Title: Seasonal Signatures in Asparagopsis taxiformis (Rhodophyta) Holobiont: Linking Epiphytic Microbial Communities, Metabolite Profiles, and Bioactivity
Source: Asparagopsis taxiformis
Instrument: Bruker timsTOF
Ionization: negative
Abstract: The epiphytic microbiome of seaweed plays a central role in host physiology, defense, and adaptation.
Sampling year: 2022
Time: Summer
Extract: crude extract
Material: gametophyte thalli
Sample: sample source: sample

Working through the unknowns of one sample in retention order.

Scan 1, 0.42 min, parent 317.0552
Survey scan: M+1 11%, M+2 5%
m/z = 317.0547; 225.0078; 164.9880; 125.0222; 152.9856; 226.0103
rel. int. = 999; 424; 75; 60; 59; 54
assignment = C9H17O10S- (precursor); C6H9O7S-; -; -; C3H5O5S-; -
Annotation?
Ion C9H17O10S-, likely [M-H]- of C9H18O10S; structure open.
Structure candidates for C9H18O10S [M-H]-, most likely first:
O=S(=O)(O)CC1OC(OCC(O)CO)C(O)C(O)C1O (0.44)
O=S(=O)(O)CC1OC(OC(CO)CO)C(O)C(O)C1O (0.33)
none of these (0.23)

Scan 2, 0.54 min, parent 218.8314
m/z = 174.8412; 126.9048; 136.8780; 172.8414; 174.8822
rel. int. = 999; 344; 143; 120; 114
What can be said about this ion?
Reads as inorganic or metal-containing ion.

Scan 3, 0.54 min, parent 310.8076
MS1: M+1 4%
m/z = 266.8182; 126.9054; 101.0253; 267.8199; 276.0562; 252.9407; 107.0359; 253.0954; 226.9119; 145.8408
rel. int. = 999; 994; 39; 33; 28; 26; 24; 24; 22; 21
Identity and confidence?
Reads as inorganic or metal-containing ion.

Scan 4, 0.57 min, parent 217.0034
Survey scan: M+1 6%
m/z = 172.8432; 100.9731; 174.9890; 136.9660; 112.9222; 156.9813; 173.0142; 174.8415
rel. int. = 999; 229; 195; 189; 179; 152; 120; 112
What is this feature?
Reads as inorganic or metal-containing ion.

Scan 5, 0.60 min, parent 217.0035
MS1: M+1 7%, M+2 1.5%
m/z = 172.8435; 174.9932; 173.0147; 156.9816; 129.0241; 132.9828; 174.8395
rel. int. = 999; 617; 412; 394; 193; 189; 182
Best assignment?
Reads as inorganic or metal-containing ion. This scan alone may not settle the call.

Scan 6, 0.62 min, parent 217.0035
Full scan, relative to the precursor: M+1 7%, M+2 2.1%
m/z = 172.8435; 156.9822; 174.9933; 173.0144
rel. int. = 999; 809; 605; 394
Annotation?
Reads as inorganic or metal-containing ion. This scan alone may not settle the call.

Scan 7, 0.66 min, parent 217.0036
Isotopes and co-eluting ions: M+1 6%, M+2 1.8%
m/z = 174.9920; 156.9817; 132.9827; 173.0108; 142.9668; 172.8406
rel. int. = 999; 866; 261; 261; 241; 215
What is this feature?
Reads as inorganic or metal-containing ion. This scan alone may not settle the call.

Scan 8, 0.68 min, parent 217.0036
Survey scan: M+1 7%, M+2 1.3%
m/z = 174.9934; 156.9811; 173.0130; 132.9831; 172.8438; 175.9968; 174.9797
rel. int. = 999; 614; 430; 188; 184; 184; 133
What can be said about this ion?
Reads as inorganic or metal-containing ion. This scan alone may not settle the call.

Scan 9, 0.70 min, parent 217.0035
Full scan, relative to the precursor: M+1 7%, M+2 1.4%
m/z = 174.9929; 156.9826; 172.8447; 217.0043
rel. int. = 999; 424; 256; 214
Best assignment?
Reads as inorganic or metal-containing ion. This scan alone may not settle the call.

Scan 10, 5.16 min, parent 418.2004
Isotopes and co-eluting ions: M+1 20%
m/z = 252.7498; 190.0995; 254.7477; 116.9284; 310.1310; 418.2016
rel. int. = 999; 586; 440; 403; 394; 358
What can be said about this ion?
Ion formula C22H24N7O2-; adduct and structure open. This scan alone may not settle the call. Some main peaks are unassigned, so the spectrum may be mixed.

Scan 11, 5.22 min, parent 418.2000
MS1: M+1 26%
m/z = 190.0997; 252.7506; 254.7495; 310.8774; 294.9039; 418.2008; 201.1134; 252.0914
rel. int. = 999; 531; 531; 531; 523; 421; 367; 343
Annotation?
Tentative composition C22H24N7O2-.

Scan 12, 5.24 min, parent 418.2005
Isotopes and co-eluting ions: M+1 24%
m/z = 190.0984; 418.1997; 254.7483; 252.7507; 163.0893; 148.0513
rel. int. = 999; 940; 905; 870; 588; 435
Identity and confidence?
Tentative composition C22H24N7O2-. This scan alone may not settle the call.

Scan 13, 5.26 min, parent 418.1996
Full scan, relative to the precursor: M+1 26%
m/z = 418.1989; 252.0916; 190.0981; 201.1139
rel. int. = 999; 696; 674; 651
assignment = C22H24N7O2- (precursor); C15H12N2O2-•; C10H12N3O-; C11H13N4-
Identity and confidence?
Ion C22H24N7O2-, likely [M-H]- of C22H25N7O2; structure open.
Structure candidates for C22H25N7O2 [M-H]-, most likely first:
Cn1cc(-c2[nH]c3cc(NC(=O)C(N)C4CCCCC4)cc4c3c2C=NNC4=O)cn1 (0.30)
none of these (0.70)

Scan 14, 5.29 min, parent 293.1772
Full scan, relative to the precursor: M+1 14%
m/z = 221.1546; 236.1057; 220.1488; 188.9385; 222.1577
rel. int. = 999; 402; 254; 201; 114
assignment = C14H21O2-; C13H16O4-•; -; -; -
What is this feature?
Tentatively CC(C)(C)C1=CC(O)(CCC(=O)O)C=C(C(C)(C)C)C1=O or a related isomer (C17H26O4, [M-H]-).
Structure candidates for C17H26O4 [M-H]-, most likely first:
CC(C)(C)C1=CC(O)(CCC(=O)O)C=C(C(C)(C)C)C1=O (0.43)
2-(3,5-ditert-butyl-4-hydroxyphenoxy)propanoic acid, CC(Oc1cc(C(C)(C)C)c(O)c(C(C)(C)C)c1)C(=O)O (0.10)
none of these (0.47)

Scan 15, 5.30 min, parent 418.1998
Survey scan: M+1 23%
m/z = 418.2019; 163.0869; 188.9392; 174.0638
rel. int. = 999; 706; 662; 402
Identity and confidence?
Tentative composition C22H24N7O2-.

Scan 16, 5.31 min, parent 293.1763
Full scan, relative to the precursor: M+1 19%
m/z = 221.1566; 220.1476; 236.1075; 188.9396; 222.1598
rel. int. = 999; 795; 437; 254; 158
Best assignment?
Ion formula C17H25O4-; adduct and structure open. This scan alone may not settle the call.

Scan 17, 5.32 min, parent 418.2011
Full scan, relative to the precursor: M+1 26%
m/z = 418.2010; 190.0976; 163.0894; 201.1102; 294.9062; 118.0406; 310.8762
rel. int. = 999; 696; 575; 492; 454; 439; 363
assignment = C22H24N7O2- (precursor); C8H10N6-•; -; C6H13N6O2-; -; C6H4N3-; -
Which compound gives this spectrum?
Tentative composition C22H24N7O2-. This scan alone may not settle the call.

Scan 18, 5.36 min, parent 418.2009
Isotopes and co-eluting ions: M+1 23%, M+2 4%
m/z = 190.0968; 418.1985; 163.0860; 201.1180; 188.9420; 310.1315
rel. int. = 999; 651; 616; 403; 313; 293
assignment = C8H10N6-•; C22H24N7O2- (precursor); C7H9N5-•; -; -; C16H16N5O2-
Identity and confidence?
Tentative composition C22H24N7O2-.
Structure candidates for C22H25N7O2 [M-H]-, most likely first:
Cn1cc(-c2[nH]c3cc(NC(=O)C(N)C4CCCCC4)cc4c3c2C=NNC4=O)cn1 (0.30)
none of these (0.70)

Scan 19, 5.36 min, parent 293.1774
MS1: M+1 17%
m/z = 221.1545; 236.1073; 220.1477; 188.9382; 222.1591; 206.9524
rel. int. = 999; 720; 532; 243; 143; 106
assignment = C14H21O2-; -; C14H20O2-•; -; -; -
What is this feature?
Ion formula C17H25O4-; adduct and structure open. This scan alone may not settle the call.
Structure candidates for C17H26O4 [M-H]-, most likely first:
6-Gingerol, CCCCCC(O)CC(=O)CCc1ccc(O)c(OC)c1 (0.24)
Embelin, CCCCCCCC=CCCc1c(O)c(O)cc(O)c1O (0.05)
none of these (0.71)

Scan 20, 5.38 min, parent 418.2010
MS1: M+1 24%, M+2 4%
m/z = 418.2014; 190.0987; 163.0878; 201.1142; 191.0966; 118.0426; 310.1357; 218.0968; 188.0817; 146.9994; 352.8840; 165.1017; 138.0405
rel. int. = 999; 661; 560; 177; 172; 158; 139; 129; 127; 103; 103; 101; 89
assignment = C22H24N7O2- (precursor); C10H12N3O-; C9H11N2O-; C11H13N4-; -; C8H6O-•; -; C16H12N-; C8H8N6-•; -; -; C7H11N5-•; -
Best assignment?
Ion C22H24N7O2-, likely [M-H]- of C22H25N7O2; structure open.

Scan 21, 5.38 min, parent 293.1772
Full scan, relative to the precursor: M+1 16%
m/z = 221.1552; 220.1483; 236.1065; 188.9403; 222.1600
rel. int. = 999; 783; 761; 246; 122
assignment = C14H21O2-; -; C13H16O4-•; -; -
What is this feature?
Tentatively CC(C)(C)C1=CC(O)(CCC(=O)O)C=C(C(C)(C)C)C1=O or a related isomer (C17H26O4, [M-H]-).
Structure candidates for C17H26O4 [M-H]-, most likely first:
CC(C)(C)C1=CC(O)(CCC(=O)O)C=C(C(C)(C)C)C1=O (0.44)
2-(3,5-ditert-butyl-4-hydroxyphenoxy)propanoic acid, CC(Oc1cc(C(C)(C)C)c(O)c(C(C)(C)C)c1)C(=O)O (0.10)
none of these (0.46)

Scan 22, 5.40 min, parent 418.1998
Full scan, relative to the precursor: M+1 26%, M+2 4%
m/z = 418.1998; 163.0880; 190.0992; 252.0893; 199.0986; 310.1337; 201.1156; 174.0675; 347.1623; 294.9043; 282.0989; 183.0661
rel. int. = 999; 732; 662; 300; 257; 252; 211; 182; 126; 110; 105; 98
assignment = C22H24N7O2- (precursor); C9H11N2O-; C10H12N3O-; C13H10N5O-; C11H11N4-; -; C11H13N4-; C9H8N3O-; C19H19N6O-; -; C14H12N5O2-; -
Identity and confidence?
Ion C22H24N7O2-, likely [M-H]- of C22H25N7O2; structure open.

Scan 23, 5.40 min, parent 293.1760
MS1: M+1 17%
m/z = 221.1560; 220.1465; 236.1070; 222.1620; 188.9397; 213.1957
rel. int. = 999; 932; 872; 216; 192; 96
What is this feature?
Ion formula C17H25O4-; adduct and structure open. This scan alone may not settle the call.

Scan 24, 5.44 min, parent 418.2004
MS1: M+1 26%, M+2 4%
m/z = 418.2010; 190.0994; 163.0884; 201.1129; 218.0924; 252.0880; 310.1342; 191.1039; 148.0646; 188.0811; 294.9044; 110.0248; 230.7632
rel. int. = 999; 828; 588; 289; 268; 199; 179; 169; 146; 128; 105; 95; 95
assignment = C22H24N7O2- (precursor); C10H12N3O-; C9H11N2O-; -; C9H10N6O-•; -; -; -; C8H8N2O-•; C8H8N6-•; -; C5H4NO2-; -
Annotation?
Ion C22H24N7O2-, likely [M-H]- of C22H25N7O2; structure open.

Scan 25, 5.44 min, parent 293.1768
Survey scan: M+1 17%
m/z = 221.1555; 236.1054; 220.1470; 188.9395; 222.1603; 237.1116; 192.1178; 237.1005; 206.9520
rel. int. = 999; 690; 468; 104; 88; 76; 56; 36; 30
assignment = C14H21O2-; C13H16O4-•; C14H20O2-•; -; -; -; -; -; -
Which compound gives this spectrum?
Tentatively CC(C)(C)C1=CC(O)(CCC(=O)O)C=C(C(C)(C)C)C1=O or a related isomer (C17H26O4, [M-H]-).
Structure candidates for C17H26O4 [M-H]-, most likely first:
CC(C)(C)C1=CC(O)(CCC(=O)O)C=C(C(C)(C)C)C1=O (0.44)
2-(3,5-ditert-butyl-4-hydroxyphenoxy)propanoic acid, CC(Oc1cc(C(C)(C)C)c(O)c(C(C)(C)C)c1)C(=O)O (0.10)
none of these (0.46)

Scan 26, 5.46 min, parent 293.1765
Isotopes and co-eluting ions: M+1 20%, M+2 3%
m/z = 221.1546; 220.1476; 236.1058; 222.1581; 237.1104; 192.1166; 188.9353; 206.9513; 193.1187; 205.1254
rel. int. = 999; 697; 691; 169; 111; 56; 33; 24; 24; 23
assignment = C14H21O2-; C14H20O2-•; C13H16O4-•; -; -; -; -; -; -; -
Identity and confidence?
Tentatively CC(C)(C)C1=CC(O)(CCC(=O)O)C=C(C(C)(C)C)C1=O or a related isomer (C17H26O4, [M-H]-).
Structure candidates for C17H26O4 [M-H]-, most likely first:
CC(C)(C)C1=CC(O)(CCC(=O)O)C=C(C(C)(C)C)C1=O (0.44)
2-(3,5-ditert-butyl-4-hydroxyphenoxy)propanoic acid, CC(Oc1cc(C(C)(C)C)c(O)c(C(C)(C)C)c1)C(=O)O (0.10)
none of these (0.46)

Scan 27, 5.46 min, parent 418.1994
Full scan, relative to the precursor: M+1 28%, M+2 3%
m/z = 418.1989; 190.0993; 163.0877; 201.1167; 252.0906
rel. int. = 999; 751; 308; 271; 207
assignment = C22H24N7O2- (precursor); C10H12N3O-; C9H11N2O-; C13H15NO-•; C15H12N2O2-•
Best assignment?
Ion C22H24N7O2-, likely [M-H]- of C22H25N7O2; structure open.
Structure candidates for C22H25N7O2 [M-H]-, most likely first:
Cn1cc(-c2[nH]c3cc(NC(=O)C(N)C4CCCCC4)cc4c3c2C=NNC4=O)cn1 (0.30)
Cc1n[nH]c(C)c1Cc1c(C(=O)N2CCC(c3ccnc4ccnn34)CC2)noc1C (0.04)
none of these (0.66)

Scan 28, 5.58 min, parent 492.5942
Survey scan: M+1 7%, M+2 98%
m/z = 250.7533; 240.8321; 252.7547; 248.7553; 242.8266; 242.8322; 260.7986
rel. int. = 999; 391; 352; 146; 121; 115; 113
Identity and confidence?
Reads as inorganic or metal-containing ion.

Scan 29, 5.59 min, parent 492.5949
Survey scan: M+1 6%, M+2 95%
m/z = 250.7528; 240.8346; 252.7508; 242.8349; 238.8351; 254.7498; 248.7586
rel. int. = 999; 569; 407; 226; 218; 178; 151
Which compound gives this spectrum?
Reads as inorganic or metal-containing ion.
